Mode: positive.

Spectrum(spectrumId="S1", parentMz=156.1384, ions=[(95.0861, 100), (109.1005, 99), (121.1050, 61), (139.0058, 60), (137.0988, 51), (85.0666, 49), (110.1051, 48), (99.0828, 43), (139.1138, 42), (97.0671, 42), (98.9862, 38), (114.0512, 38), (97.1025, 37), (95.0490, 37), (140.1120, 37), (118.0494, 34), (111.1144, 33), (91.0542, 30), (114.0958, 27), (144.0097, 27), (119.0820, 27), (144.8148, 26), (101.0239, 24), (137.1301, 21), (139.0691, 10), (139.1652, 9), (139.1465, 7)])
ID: The ion is C9H18NO+. Much of the strong signal is not assigned to this ion. Elutes at 3.4 min.

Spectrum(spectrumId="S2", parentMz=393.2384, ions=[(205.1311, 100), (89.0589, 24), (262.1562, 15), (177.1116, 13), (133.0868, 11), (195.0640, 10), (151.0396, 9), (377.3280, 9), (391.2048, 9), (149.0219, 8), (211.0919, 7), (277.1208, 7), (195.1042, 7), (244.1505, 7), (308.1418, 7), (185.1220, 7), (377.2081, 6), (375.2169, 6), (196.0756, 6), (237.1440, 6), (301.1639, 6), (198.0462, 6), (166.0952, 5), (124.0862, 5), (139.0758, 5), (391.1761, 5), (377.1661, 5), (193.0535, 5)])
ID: Small ions: 133.0868 C6H13O3+, 124.0862 C6H10N3+, 89.0589 C4H9O2+. Ranked ion formulas (unconfirmed): C21H33N2O5+ (63% of fragment height). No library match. Elutes at 3.5 min.

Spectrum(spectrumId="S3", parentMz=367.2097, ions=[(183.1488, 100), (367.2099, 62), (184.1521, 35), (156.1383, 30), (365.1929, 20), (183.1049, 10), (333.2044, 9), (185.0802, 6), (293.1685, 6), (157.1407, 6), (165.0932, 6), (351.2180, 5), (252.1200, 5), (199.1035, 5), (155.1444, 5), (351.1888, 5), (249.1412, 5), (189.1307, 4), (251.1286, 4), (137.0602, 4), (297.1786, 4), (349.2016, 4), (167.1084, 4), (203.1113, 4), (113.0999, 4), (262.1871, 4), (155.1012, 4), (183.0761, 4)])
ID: Best ion formula, uncertain: C18H32NaO6+. Another ion of the same compound would help confirm this. Much of the strong signal is not assigned to this ion. Elutes at 3.5 min.

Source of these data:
Listed for the study as a whole: Homo sapiens, environmental samples
Instrument: maXis
Preparation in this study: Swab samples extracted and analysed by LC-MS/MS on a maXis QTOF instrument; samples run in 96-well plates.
Sample: material: house floor surface
Data set: Amazon skin and environmental samples
